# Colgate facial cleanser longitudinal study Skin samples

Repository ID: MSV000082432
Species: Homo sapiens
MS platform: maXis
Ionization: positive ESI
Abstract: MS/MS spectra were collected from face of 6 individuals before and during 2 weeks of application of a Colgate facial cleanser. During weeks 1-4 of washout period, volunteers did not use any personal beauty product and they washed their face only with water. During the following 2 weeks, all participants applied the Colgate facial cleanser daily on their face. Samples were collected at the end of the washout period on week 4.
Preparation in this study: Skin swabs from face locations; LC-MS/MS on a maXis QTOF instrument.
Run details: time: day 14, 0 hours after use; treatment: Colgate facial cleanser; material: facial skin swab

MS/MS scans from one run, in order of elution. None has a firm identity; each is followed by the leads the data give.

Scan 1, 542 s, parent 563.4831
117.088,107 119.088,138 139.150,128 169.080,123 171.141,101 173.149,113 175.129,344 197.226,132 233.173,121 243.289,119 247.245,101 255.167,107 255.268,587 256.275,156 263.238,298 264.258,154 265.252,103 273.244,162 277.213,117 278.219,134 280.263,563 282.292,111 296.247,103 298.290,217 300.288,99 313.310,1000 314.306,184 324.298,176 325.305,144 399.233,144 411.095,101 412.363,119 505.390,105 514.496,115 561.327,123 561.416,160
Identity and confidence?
Tentative composition C32H67O7+. A better scan would help confirm this.

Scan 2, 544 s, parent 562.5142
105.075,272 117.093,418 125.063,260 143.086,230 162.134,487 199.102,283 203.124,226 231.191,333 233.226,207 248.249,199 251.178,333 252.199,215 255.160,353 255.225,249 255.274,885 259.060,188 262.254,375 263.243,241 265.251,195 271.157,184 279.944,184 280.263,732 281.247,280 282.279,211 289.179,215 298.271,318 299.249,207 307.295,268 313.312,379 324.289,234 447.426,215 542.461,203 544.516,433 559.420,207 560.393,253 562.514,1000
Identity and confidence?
Tentative composition C36H68NO3+. A better scan would help confirm this. Much of the strong signal is not assigned to this ion.

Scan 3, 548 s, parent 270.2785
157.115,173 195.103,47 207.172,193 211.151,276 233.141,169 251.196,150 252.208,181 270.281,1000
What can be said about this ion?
Tentative composition C17H36NO+. A better scan would help confirm this.

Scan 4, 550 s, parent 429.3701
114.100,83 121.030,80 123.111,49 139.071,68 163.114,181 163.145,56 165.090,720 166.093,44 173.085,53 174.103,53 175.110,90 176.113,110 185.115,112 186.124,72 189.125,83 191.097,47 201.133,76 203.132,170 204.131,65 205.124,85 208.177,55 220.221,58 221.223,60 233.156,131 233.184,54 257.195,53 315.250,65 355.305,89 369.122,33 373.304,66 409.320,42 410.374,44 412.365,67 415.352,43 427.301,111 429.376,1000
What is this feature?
Tentative composition C29H49O2+.

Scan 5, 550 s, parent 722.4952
107.089,24 126.070,23 251.043,34 281.249,44[C18H33O2+] 282.246,33 299.306,22 307.097,42 327.077,180 328.085,52 383.143,140 384.145,36 439.203,300[C26H32O4P+] 440.203,77 441.215,27 465.349,40 469.942,23 495.266,478[C30H40O4P+] 496.272,146 551.330,427[C34H48O4P+ loss of C10H21NO] 552.330,143 607.392,288[C38H56O4P+ loss of C6H13NO] 608.394,85 609.395,26 610.406,21 663.332,29 663.450,1000[C42H64O4P+ loss of C2H5NO] 664.457,433 665.452,99 719.619,40 720.670,25
What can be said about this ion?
Tentative composition C44H69NO5P+.

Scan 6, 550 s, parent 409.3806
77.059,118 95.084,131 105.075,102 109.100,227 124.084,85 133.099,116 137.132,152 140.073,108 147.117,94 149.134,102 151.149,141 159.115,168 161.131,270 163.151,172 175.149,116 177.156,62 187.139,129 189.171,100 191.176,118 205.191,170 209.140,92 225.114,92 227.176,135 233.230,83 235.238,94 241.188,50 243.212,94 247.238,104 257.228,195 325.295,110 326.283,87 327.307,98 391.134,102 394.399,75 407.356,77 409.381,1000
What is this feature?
Tentative composition C30H49+. A better scan would help confirm this. Much of the strong signal is not assigned to this ion.

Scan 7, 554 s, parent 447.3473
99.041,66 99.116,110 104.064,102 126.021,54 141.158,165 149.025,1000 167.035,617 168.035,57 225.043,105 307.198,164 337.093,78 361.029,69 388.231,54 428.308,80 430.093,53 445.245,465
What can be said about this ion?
Ion formula C28H47O4+; adduct and structure open. A better scan would help confirm this.

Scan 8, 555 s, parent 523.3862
107.083,169 123.083,123 125.096,116[C8H13O+] 133.088,116 147.114,110 157.087,126 209.111,82 224.235,69[C15H30N+] 238.251,336[C16H32N+] 250.251,1000[C17H32N+] 251.255,205 254.249,30 262.219,80 264.266,336[C18H34N+] 267.153,77 268.267,174 269.857,25 272.262,101 285.243,68 296.299,78 314.328,93 315.298,123[C18H39N2O2+] 325.318,93 486.449,85 495.822,125 504.478,868 505.475,101 505.962,30 506.475,128 508.461,68 508.997,36 511.605,80 520.465,60 521.425,78
Identity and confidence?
A weak lead: CerP 26:1;O2, C26H52NO6P, [M+NH4]+.

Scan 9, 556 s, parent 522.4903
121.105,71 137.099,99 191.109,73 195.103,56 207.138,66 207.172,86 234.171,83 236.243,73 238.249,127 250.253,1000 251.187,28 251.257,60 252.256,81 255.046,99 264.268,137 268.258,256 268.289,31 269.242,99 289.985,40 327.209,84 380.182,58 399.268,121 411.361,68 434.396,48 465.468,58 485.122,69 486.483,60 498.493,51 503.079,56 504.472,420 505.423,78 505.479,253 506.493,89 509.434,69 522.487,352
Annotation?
Ion formula C33H64NO3+; adduct and structure open. A better scan would help confirm this.

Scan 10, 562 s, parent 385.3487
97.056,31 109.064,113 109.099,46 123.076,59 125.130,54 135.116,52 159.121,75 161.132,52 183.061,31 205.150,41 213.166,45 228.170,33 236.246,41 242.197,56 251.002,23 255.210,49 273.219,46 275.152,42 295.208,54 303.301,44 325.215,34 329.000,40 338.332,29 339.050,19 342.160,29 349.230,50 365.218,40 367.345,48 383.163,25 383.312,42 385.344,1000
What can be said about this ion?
Tentative composition C27H45O+. A better scan would help confirm this.

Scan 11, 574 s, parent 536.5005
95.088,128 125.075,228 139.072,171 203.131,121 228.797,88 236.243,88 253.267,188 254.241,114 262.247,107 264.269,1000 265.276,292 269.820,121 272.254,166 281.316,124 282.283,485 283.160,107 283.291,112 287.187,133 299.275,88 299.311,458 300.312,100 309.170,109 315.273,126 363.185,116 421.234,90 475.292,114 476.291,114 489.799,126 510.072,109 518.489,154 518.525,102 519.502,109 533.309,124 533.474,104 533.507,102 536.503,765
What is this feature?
Probably Cer 34:2;O2, C34H65NO3, as [M+H]+. Much of the strong signal is not assigned to this ion.

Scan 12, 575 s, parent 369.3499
95.086,54[C7H11+] 109.102,57[C8H13+] 111.115,14 121.100,24[C9H13+] 123.113,16 125.129,18 135.117,57[C10H15+] 137.130,13 147.117,84[C11H15+] 149.131,17 151.151,12 159.115,16 161.134,147 163.150,25 175.148,58[C13H19+ loss of C14H26] 179.184,24 189.163,52[C14H21+ loss of C13H24] 201.161,20 203.180,36[C15H23+ loss of C12H22] 205.196,18[C15H25+ loss of C12H20] 207.211,12[C15H27+ loss of C12H18] 215.178,30[C16H23+ loss of C11H22] 217.192,15 219.215,18 229.196,20[C17H25+ loss of C10H20] 233.228,34[C17H29+ loss of C10H16] 235.243,17[C17H31+ loss of C10H14] 243.208,36 245.221,18 247.241,18[C18H31+ loss of C9H14] 257.221,25 258.231,13 259.243,36[C19H31+ loss of C8H14] 261.264,14 287.279,15 369.352,1000[precursor]
Best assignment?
Ion formula C27H45+; adduct and structure open. Likely class: Steroids and steroid derivatives.

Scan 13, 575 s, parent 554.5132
97.098,54 101.062,68 112.080,72 116.994,49 119.091,68 133.085,60 136.126,80 167.144,81 205.160,49[C14H21O+] 219.213,176 226.210,65 237.218,189 250.256,184 252.271,427 253.273,64 255.231,573[C16H31O2+] 262.249,51 264.268,1000[C18H34N+] 265.270,290 266.272,100 269.246,65[C17H33O2+] 270.250,67 272.255,64 282.271,129 283.265,743[C18H35O2+] 284.268,216 310.288,53 413.389,60 506.489,96[C33H64NO2+ loss of CH4O2] 509.383,63 518.498,265 519.497,136 536.507,955[C34H66NO3+ loss of H2O] 537.502,205 539.451,72 552.489,61
Which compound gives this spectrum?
C34H68NO4+; most likely C34H67NO4 as [M+H]+. No structure assigned. A better scan would help confirm this.

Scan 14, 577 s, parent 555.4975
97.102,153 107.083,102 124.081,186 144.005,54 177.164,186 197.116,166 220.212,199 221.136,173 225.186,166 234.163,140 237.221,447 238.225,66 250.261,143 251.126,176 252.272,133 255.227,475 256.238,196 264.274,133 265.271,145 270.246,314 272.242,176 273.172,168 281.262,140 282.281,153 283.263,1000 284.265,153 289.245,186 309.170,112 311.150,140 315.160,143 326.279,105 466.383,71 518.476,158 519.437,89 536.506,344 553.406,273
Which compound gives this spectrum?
Tentative composition C34H67O5+. Much of the strong signal is not assigned to this ion.

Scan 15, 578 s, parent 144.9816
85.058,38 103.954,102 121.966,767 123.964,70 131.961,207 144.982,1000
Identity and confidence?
Reads as inorganic or metal-containing ion.

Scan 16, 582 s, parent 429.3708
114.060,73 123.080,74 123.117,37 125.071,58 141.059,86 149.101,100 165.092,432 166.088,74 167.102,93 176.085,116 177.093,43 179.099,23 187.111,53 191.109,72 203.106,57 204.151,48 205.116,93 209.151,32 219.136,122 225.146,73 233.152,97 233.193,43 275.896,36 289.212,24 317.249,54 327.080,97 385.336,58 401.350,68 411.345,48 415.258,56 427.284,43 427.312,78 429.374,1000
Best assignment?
Tentative composition C29H49O2+.
